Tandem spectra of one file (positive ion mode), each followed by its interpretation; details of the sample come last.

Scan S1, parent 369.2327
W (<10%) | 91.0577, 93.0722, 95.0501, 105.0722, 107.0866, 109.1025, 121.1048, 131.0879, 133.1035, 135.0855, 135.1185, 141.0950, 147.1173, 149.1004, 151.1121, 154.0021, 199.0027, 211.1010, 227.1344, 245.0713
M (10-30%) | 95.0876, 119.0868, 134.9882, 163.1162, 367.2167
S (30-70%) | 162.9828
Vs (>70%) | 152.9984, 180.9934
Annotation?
By mass alone: 135.1185 C10H15+, 109.1025 C8H13+, 107.0866 C8H11+. Observed at 343 s.

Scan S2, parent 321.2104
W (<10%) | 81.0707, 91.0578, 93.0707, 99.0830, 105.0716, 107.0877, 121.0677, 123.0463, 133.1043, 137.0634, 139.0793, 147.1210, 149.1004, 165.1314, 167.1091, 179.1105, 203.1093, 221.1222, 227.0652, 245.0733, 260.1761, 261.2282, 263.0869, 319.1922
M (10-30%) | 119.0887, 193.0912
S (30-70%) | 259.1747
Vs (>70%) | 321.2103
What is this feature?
Best ion formula, uncertain: C19H29O4+. This scan alone may not settle the call. Observed at 349 s.

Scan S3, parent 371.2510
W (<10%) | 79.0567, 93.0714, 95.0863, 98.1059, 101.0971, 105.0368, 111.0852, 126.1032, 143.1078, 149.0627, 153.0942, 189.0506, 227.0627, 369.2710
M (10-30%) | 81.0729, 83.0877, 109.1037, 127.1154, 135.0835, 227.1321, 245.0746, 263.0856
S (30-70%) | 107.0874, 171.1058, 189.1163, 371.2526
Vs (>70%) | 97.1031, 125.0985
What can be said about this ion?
By mass alone: 107.0874 C8H11+, 97.1031 C7H13+, 95.0863 C7H11+, 93.0714 C7H9+. Observed at 365 s.

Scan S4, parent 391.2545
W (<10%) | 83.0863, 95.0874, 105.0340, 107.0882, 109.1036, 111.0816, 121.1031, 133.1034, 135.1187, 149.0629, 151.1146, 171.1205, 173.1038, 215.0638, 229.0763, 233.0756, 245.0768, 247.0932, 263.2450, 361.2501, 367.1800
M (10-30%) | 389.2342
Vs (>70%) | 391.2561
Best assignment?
By mass alone: 135.1187 C10H15+, 121.1031 C9H13+, 95.0874 C7H11+, 83.0863 C6H11+. Observed at 372 s.

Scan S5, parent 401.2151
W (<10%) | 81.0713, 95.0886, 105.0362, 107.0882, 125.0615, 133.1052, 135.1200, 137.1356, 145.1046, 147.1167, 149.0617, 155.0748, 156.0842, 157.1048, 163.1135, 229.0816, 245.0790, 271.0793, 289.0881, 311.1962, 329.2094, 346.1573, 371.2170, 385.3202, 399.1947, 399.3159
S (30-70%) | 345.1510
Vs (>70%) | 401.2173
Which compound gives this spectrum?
Neutral losses: C4H8 to 345.1510. By mass alone: 125.0615 C7H9O2+, 81.0713 C6H9+. Observed at 378 s.

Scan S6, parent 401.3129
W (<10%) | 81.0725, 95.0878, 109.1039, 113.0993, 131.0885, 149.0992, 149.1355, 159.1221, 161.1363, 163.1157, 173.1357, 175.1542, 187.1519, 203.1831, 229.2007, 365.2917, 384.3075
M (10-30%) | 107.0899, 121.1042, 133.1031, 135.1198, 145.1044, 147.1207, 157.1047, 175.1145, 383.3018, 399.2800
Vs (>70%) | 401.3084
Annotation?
Neutral losses: H2O to 383.3018, 2 H2O to 365.2917. Observed at 390 s.

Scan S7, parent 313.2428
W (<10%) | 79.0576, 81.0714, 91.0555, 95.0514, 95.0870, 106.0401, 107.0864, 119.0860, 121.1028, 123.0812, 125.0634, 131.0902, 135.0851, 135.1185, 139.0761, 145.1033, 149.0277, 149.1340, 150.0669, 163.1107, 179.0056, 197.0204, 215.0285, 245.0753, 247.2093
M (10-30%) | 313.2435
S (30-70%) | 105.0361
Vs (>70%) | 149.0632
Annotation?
By mass alone: 107.0864 C8H11+, 81.0714 C6H9+. Observed at 390 s.

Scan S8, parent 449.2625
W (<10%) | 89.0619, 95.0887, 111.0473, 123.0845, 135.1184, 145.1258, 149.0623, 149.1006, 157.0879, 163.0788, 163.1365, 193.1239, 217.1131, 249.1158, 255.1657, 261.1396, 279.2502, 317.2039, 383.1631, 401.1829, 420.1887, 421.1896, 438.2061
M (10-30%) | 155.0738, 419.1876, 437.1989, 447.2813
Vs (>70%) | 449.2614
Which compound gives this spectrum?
By mass alone: 135.1184 C10H15+. Observed at 395 s.

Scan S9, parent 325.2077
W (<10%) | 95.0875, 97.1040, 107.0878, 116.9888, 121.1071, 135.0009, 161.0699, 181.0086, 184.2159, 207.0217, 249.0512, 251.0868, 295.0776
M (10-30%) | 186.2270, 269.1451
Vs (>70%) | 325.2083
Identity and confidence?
Neutral losses: C4H8 to 269.1451. By mass alone: 95.0875 C7H11+. Observed at 441 s.

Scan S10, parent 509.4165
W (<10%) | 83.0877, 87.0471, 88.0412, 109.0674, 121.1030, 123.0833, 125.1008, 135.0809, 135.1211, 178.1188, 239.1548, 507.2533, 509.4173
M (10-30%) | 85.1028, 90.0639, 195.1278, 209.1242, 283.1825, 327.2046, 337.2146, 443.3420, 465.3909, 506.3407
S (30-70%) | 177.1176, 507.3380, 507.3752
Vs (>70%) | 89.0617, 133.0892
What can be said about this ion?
By mass alone: 121.1030 C9H13+, 88.0412 C3H6NO2+, 85.1028 C6H13+. Observed at 455 s.

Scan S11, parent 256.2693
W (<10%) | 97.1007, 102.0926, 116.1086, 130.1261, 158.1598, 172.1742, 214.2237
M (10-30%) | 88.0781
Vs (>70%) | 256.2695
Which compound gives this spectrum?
Neutral losses: C3H6 to 214.2237. Observed at 463 s.

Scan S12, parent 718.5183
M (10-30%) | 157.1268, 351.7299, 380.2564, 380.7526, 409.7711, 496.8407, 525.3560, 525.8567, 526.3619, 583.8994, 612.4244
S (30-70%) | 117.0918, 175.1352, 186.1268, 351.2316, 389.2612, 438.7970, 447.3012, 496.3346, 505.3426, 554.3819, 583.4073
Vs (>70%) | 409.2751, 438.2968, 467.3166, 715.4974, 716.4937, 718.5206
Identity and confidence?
Ranked ion formulas (unconfirmed): C42H73NO6P+, score 0.10. Observed at 529 s.

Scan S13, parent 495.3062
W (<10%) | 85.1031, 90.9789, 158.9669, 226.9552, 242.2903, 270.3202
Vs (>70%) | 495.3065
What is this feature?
Best ion formula, uncertain: C29H45NaO3P+. Another ion of the same compound would help confirm this. Observed at 554 s.

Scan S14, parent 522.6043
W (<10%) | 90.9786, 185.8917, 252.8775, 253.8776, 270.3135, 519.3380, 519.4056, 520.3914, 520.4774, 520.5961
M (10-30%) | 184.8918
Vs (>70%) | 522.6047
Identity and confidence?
Reads as inorganic or metal-containing ion. Observed at 561 s.

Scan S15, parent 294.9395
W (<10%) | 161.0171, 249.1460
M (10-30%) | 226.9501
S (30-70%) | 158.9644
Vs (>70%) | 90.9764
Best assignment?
Reads as inorganic or metal-containing ion. Observed at 722 s.

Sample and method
Sample origin: Homo sapiens
Acquired on: impact
Run details: method: C18 RP-UHPLC, positive mode, Bruker Maxis Impact; material: Urine
Project: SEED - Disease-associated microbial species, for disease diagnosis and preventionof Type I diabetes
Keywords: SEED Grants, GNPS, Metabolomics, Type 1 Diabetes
